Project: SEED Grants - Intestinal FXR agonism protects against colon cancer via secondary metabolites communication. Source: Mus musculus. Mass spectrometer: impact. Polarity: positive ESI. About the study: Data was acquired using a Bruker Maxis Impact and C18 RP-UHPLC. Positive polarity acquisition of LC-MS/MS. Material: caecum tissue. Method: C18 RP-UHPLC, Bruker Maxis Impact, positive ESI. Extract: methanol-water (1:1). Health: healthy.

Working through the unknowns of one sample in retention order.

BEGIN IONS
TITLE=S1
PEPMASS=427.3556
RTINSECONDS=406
105.070 293 C8H9+
109.101 229 C8H13+
119.086 228 C9H11+
133.102 345 C10H13+
159.116 280 C12H15+
161.132 363 C12H17+
175.145 346
201.162 233 C15H21+
215.181 260
364.282 999
END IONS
Tentative composition C29H47O2+. A better scan would help confirm this. (p = 0.76)

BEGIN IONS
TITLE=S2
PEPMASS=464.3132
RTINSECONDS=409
159.075 61
259.123 56
288.122 115
292.299 999 C20H38N+
293.301 215
310.309 322 C20H40NO+
344.182 59
390.272 102
446.297 82
464.312 82 C23H47NO6P+ (precursor)
END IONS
A weak lead: LPE O-18:2, C23H46NO6P, [M+H]+. A better scan would help confirm this. (p = 0.57)

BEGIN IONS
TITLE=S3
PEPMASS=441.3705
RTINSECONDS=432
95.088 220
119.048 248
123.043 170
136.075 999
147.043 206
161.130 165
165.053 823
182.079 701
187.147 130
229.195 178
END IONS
Ion formula C30H49O2+; adduct and structure open. A better scan would help confirm this. Much of the strong signal is not assigned to this ion.

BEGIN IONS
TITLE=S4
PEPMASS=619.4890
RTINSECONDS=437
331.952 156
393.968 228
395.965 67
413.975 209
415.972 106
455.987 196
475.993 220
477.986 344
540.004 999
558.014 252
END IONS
Tentative composition C36H68NaO6+. A better scan would help confirm this. Much of the strong signal is not assigned to this ion.

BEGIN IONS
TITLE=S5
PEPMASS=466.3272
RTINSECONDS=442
155.012 89
162.037 87
165.057 246
231.070 90
294.314 999 C20H40N+
295.313 199
312.325 255 C20H42NO+
375.103 86
463.414 96
466.324 89 C23H49NO6P+ (precursor)
END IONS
A weak lead: LPE O-18:1, C23H48NO6P, [M+H]+. (p = 0.59)

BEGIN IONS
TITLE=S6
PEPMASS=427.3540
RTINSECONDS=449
133.100 548 C10H13+
135.116 559 C10H15+
147.116 495 C11H15+
161.132 642 C12H17+
173.131 613 C13H17+
177.163 999 C13H21+
189.166 524
201.163 790 C15H21+
203.177 504
215.178 573 C16H23+
END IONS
Ion formula C29H47O2+; adduct and structure open. A better scan would help confirm this. (p = 0.98)

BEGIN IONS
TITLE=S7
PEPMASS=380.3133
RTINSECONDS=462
93.070 135 C7H9+
95.086 276 C7H11+
105.070 141 C8H9+
109.102 136 C8H13+
118.085 999 C5H12NO2+
121.100 106 C9H13+
123.117 181 C9H15+
133.098 221
148.118 116
175.147 156 C13H19+
END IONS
Probably FA 18:2 amide of valine, C23H41NO3, as [M+H]+. (p = 0.84)

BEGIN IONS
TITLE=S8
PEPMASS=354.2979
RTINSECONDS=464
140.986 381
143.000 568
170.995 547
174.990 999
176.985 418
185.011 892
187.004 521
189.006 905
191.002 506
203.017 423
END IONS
Tentative composition C21H40NO3+. A better scan would help confirm this. Much of the strong signal is not assigned to this ion.
